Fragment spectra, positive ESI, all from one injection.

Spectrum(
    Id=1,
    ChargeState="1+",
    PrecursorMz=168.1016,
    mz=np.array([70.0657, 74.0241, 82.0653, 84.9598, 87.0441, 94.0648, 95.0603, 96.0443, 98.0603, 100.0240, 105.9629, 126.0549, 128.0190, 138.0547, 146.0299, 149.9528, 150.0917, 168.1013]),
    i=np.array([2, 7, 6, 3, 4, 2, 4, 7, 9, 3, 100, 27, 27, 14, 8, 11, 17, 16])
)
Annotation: C9H14NO2+; most likely C9H13NO2 as [M+H]+. No structure assigned. Much of the strong signal is not assigned to this ion. Retention 14 s.

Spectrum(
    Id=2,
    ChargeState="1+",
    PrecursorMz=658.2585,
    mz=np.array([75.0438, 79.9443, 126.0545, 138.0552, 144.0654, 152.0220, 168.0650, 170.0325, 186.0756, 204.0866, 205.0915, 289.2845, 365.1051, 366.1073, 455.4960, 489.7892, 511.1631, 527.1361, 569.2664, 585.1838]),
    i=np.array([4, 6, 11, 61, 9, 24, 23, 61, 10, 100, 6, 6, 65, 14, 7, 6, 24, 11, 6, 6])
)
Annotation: Fragments with one fitting formula: 144.0654 C6H10NO3+, 138.0552 C7H8NO2+. Formula: undetermined. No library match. Retention 15 s.

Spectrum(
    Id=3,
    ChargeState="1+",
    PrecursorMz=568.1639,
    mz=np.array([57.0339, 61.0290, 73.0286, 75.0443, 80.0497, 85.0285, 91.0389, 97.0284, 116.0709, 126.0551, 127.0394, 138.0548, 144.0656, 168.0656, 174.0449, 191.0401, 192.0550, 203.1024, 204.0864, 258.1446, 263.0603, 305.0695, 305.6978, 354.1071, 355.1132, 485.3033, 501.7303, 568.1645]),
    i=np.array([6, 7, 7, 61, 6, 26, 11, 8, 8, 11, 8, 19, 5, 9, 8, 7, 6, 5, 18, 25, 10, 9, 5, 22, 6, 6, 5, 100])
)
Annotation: Best ion formula, uncertain: C20H35KNO15+. Confidence 0.58. Retention 20 s.
Assigned peaks: 57.0339 C3H5O+ | 61.0290 C2H5O2+ | 73.0286 C3H5O2+ | 75.0443 C3H7O2+ | 80.0497 C5H6N+ | 85.0285 C4H5O2+ | 91.0389 C3H7O3+ | 97.0284 C5H5O2+ | 116.0709 C5H10NO2+ | 126.0551 C6H8NO2+ | 127.0394 C6H7O3+ | 138.0548 C7H8NO2+ | 144.0656 C6H10NO3+ | 168.0656 C8H10NO3+ | 174.0449 C9H11KO+• | 204.0864 C8H14NO5+ | 263.0603 C6H15O11+ | 305.0695 C18H11NO4+• | 354.1071 C15H23KO7+• | 568.1645 C20H35KNO15+ precursor
Chance of each structure for C20H35NO15 [M+K]+: globo-H, CC(=O)NC1C(O)OC(CO)C(O)C1OC1OC(CO)C(O)C(O)C1OC1OC(C)C(O)C(O)C1O: 8% | alpha-Fucp-(1->6)-Galp-(1->4)-GlcpNAc, CC(=O)NC1C(O)OC(CO)C(OC2OC(COC3OC(C)C(O)C(O)C3O)C(O)C(O)C2O)C1O: 4% | CC(=O)NC1C(OCC2OC(O)C(OC3OC(C)C(O)C(O)C3O)C(O)C2O)OC(CO)C(O)C1O: 3% | none of these: 85%

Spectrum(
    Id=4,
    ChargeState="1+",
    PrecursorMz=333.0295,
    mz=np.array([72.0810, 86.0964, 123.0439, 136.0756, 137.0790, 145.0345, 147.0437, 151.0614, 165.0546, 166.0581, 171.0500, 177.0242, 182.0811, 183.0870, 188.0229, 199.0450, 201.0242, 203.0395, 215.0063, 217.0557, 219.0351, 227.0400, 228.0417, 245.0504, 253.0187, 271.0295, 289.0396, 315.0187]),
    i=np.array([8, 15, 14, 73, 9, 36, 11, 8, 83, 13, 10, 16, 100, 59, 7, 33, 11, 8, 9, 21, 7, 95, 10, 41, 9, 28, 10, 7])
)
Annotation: Fragments with one fitting formula: 123.0439 C7H7O2+, 86.0964 C5H12N+, 72.0810 C4H10N+. Formula: undetermined. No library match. Retention 23 s.

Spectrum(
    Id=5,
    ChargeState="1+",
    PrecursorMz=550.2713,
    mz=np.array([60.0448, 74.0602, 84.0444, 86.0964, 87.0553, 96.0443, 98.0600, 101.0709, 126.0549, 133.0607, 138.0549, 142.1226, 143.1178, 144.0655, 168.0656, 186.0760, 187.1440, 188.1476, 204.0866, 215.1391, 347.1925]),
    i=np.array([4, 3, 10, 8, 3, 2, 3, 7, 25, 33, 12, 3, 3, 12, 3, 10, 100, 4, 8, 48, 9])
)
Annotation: Best ion formula, uncertain: C22H40N5O11+. Confidence 0.85. Retention 23 s.
Assigned peaks: 84.0444 C4H6NO+ | 86.0964 C5H12N+ | 101.0709 C4H9N2O+ | 126.0549 C6H8NO2+ | 133.0607 C4H9N2O3+ | 138.0549 C7H8NO2+ | 144.0655 C6H10NO3+ | 186.0760 C8H12NO4+ | 187.1440 C9H19N2O2+ | 204.0866 C8H14NO5+ | 215.1391 C10H19N2O3+ | 347.1925 C14H27N4O6+

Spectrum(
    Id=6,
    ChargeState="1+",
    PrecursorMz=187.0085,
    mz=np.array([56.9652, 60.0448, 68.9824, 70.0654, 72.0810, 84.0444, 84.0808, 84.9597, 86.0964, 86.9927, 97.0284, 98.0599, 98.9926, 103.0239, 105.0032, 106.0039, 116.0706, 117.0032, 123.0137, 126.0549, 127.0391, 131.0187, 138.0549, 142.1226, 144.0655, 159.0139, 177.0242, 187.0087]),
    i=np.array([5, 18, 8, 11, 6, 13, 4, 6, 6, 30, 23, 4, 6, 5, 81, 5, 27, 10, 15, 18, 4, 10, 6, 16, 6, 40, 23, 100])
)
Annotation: Precursor loses CO to 159.0139. Formula: undetermined. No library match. Retention 24 s.

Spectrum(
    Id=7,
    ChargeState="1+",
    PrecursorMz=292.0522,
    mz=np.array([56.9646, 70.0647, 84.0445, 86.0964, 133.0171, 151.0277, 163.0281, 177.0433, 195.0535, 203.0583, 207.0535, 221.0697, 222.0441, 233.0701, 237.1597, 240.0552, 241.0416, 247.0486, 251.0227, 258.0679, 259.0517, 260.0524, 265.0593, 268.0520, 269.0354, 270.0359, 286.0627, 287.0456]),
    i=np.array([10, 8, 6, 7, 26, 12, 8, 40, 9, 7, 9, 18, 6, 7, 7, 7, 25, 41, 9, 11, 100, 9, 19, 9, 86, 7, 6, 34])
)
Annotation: Reads as metal adduct ion. Confidence 0.60. Retention 28 s.

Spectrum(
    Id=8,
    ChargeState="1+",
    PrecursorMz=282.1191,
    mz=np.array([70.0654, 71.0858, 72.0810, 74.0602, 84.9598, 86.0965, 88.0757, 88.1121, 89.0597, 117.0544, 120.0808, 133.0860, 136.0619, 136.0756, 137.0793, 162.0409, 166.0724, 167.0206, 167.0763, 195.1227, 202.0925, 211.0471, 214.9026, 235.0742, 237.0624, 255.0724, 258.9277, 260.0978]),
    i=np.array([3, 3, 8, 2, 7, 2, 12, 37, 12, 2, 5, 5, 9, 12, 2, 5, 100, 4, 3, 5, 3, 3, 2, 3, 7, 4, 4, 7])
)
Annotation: C11H16N5O4+; most likely C11H15N5O4 as [M+H]+. No structure assigned. This scan alone may not settle the call. Confidence 0.72. Retention 30 s.
Assigned peaks: 72.0810 C4H10N+ | 88.0757 C4H10NO+ | 89.0597 C4H9O2+ | 120.0808 C8H10N+ | 136.0619 C5H6N5+ | 136.0756 C8H10NO+ | 162.0409 C6H4N5O+ | 166.0724 C6H8N5O+ | 237.0624 C9H9N4O4+ loss of C2H7N

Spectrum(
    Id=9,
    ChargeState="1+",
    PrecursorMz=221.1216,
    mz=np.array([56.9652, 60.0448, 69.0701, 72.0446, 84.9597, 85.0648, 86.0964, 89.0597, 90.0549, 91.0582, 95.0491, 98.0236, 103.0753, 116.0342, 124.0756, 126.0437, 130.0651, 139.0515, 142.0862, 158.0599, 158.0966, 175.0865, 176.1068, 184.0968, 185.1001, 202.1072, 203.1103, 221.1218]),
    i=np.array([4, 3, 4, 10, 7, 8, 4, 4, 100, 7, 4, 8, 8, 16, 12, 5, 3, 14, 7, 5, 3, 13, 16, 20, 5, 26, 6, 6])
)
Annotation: Tentatively pantothenic acid, CC(C)(CO)C(O)C(=O)NCCC(=O)O or a related isomer (C9H17NO5, [M+H]+). The selected precursor is its M+1 isotope peak. Confidence 0.59. Retention 33 s.

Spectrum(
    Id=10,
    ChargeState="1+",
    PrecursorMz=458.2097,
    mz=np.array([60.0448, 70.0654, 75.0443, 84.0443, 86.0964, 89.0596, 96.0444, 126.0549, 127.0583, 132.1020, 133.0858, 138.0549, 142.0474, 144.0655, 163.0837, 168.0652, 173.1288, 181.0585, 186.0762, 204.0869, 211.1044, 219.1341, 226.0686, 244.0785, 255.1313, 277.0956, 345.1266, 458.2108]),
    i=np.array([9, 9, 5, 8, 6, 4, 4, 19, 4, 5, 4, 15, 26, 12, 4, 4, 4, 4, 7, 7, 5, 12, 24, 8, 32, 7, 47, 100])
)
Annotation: C18H33N3NaO9+; most likely C18H33N3O9 as [M+Na]+. No structure assigned. This ion alone may not settle the call. Confidence 0.72. Retention 37 s.
Assigned peaks: 60.0448 C2H6NO+ | 70.0654 C4H8N+ | 75.0443 C3H7O2+ | 84.0443 C4H6NO+ | 86.0964 C5H12N+ | 89.0596 C4H9O2+ | 96.0444 C5H6NO+ | 126.0549 C6H8NO2+ | 132.1020 C6H14NO2+ | 138.0549 C7H8NO2+ | 142.0474 C4H9NNaO3+ | 144.0655 C6H10NO3+ | 163.0837 C7H12N2NaO+ | 168.0652 C8H10NO3+ | 173.1288 C8H17N2O2+ | 181.0585 C6H10N2NaO3+ | 186.0762 C8H12NO4+ | 204.0869 C8H14NO5+ | 211.1044 C8H16N2NaO3+ | 219.1341 C9H19N2O4+ | 226.0686 C8H13NNaO5+ | 255.1313 C10H20N2NaO4+ | 345.1266 C12H22N2NaO8+ | 458.2108 C18H33N3NaO9+ precursor

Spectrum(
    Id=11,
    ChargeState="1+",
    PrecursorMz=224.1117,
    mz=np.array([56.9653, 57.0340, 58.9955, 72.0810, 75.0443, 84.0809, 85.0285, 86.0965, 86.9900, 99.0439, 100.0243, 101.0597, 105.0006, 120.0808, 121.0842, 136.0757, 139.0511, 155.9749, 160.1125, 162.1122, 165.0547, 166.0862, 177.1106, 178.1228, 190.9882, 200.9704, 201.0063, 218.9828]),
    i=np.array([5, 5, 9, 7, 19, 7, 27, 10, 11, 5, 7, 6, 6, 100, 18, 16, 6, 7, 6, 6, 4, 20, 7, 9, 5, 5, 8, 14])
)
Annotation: Tentatively Glycyl-phenylalanine, NCC(=O)NC(Cc1ccccc1)C(=O)O or a related isomer (C11H14N2O3, [M+H]+). The selected precursor is its M+1 isotope peak. Confidence 0.53. Retention 38 s.

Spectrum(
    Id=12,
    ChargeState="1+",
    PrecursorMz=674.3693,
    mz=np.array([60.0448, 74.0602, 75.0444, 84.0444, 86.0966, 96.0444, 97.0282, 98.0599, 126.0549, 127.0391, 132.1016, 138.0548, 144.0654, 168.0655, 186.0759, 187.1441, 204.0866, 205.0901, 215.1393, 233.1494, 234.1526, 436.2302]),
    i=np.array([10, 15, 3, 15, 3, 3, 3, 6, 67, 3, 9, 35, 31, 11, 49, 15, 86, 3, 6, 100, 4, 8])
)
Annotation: Fragments with one fitting formula: 168.0655 C8H10NO3+, 144.0654 C6H10NO3+, 138.0548 C7H8NO2+, 132.1016 C6H14NO2+, 126.0549 C6H8NO2+, 98.0599 C5H8NO+, 84.0444 C4H6NO+, 74.0602 C3H8NO+, 60.0448 C2H6NO+. Formula: undetermined. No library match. Retention 41 s.

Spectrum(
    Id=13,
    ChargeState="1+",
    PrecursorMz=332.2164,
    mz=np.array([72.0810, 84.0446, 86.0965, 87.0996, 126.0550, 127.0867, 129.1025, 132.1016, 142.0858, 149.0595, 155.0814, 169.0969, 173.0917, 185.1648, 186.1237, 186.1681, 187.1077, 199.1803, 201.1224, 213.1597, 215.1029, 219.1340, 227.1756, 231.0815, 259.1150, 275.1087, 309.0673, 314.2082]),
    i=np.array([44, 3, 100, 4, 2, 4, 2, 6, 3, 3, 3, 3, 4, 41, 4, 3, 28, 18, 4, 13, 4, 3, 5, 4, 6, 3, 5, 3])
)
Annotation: C15H30N3O5+; most likely C15H29N3O5 as [M+H]+. No structure assigned. Confidence 0.96. Retention 53 s.
Assigned peaks: 72.0810 C4H10N+ | 86.0965 C5H12N+ | 132.1016 C6H14NO2+ | 185.1648 C10H21N2O+ | 187.1077 C8H15N2O3+ | 199.1803 C11H23N2O+ | 213.1597 C11H21N2O2+ | 215.1029 C9H15N2O4+ | 227.1756 C12H23N2O2+
Chance of each structure for C15H29N3O5 [M+H]+: Ile-Ile-Ser, CCC(C)C(N)C(=O)NC(C(=O)NC(CO)C(=O)O)C(C)CC: 9% | Ile-Leu-Ser, CCC(C)C(N)C(=O)NC(CC(C)C)C(=O)NC(CO)C(=O)O: 8% | Leu-Ile-Ser, CCC(C)C(NC(=O)C(N)CC(C)C)C(=O)NC(CO)C(=O)O: 7% | Leu-Leu-Ser, CC(C)CC(N)C(=O)NC(CC(C)C)C(=O)NC(CO)C(=O)O: 5% | none of these: 71%

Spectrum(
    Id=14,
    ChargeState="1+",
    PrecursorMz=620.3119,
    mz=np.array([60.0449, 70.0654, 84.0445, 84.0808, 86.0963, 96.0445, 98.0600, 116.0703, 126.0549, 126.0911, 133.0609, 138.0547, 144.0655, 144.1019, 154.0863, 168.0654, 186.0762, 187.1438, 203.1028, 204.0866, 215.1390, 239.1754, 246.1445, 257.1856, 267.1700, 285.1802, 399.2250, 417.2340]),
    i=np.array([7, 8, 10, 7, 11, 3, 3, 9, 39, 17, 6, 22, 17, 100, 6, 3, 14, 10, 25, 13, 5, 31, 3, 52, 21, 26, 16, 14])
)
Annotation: Precursor loses C8H13NO5 to 417.2340. Fragments with one fitting formula: 154.0863 C8H12NO2+, 144.1019 C7H14NO2+, 144.0655 C6H10NO3+, 138.0547 C7H8NO2+, 126.0911 C7H12NO+, 126.0549 C6H8NO2+, 116.0703 C5H10NO2+, 86.0963 C5H12N+, 84.0808 C5H10N+, 84.0445 C4H6NO+, 70.0654 C4H8N+, 60.0449 C2H6NO+. Formula: undetermined. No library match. Retention 56 s.

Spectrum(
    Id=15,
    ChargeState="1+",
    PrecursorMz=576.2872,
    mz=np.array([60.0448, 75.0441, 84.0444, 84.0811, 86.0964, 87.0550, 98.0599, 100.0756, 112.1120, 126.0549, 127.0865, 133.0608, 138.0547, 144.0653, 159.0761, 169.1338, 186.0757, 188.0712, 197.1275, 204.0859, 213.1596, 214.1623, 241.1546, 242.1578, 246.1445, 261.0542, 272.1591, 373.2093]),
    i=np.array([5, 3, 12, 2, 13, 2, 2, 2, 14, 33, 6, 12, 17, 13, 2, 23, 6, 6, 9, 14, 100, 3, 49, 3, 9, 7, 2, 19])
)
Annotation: Precursor loses C8H13NO5 to 373.2093. Fragments with one fitting formula: 169.1338 C9H17N2O+, 144.0653 C6H10NO3+, 138.0547 C7H8NO2+, 127.0865 C6H11N2O+, 126.0549 C6H8NO2+, 112.1120 C7H14N+, 86.0964 C5H12N+, 84.0444 C4H6NO+, 60.0448 C2H6NO+. Ranked ion formulas (unconfirmed): C24H42N5O11+ (100% of fragment height). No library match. Retention 57 s.

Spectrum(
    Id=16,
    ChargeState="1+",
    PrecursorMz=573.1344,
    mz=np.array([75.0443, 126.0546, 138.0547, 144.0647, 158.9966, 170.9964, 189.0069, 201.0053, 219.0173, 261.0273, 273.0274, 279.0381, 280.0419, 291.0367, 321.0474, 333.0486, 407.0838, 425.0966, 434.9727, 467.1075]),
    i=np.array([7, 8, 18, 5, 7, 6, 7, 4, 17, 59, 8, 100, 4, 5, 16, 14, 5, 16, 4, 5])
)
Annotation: Fragments with one fitting formula: 138.0547 C7H8NO2+, 75.0443 C3H7O2+. Formula: undetermined. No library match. Retention 59 s.

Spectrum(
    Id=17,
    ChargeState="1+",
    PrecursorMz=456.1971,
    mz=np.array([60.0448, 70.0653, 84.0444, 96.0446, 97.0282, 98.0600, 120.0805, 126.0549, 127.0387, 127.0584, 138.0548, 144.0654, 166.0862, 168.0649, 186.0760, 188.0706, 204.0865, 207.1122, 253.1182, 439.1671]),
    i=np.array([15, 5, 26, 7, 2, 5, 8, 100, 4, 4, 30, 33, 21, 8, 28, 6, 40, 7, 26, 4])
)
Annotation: C20H30N3O9+; most likely C20H29N3O9 as [M+H]+. No structure assigned. Confidence 0.86. Retention 59 s.
Assigned peaks: 60.0448 C2H6NO+ | 70.0653 C4H8N+ | 84.0444 C4H6NO+ | 96.0446 C5H6NO+ | 98.0600 C5H8NO+ | 120.0805 C8H10N+ | 126.0549 C6H8NO2+ | 138.0548 C7H8NO2+ | 144.0654 C6H10NO3+ | 166.0862 C9H12NO2+ | 168.0649 C8H10NO3+ | 186.0760 C8H12NO4+ | 188.0706 C11H10NO2+ | 204.0865 C8H14NO5+ | 207.1122 C11H15N2O2+ | 253.1182 C12H17N2O4+
Chance of each structure for C20H29N3O9 [M+H]+: CNC(=O)C(COC1OC(CO)C(O)C(O)C1NC(C)=O)NC(=O)OCc1ccccc1: 12% | CC(=O)NC1C(OCC(N)C(=O)NC(Cc2ccccc2)C(=O)O)OC(CO)C(O)C1O (in silico): 8% | CC(=O)NC1C(OCC(NC(=O)C(N)Cc2ccccc2)C(=O)O)OC(CO)C(O)C1O (in silico): 7% | none of these: 73%

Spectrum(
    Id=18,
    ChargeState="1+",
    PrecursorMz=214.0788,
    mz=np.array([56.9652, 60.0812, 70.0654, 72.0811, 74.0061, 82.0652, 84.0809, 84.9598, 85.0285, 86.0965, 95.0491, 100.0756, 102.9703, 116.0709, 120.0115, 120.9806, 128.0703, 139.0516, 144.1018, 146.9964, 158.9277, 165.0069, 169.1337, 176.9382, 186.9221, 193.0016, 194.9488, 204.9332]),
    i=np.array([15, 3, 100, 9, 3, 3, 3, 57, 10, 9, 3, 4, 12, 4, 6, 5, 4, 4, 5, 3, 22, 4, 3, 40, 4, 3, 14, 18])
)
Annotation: Fragments with one fitting formula: 85.0285 C4H5O2+. Formula: undetermined. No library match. Retention 60 s.

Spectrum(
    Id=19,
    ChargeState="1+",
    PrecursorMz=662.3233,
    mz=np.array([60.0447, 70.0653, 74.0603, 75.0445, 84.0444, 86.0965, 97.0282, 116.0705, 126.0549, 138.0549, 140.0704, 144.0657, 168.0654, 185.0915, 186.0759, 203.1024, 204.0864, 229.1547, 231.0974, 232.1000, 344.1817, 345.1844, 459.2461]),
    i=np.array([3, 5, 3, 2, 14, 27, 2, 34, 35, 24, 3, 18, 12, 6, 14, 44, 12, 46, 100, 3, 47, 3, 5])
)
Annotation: Fragments with one fitting formula: 168.0654 C8H10NO3+, 144.0657 C6H10NO3+, 138.0549 C7H8NO2+, 126.0549 C6H8NO2+, 116.0705 C5H10NO2+, 86.0965 C5H12N+, 84.0444 C4H6NO+. Commonly read as 86.0965 (leucine or isoleucine immonium), though other structures fit. Formula: undetermined. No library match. Retention 62 s.

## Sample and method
Organism or sample type: Homo sapiens
Acquired on: Q Exactive
Study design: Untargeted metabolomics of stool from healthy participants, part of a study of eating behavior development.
Material: stool
Method: C18 RP-UHPLC, Q Exactive, positive mode
Extract: ethanol-water (9:1)
Clinical group: healthy
Study: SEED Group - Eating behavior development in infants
